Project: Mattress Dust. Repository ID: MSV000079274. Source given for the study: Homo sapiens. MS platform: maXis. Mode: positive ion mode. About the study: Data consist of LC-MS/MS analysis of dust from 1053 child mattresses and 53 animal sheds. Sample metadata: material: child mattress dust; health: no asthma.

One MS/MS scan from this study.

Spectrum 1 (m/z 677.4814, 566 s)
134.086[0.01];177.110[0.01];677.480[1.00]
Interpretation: The ion is C34H70NaO11+. Another ion of the same compound would help confirm this.
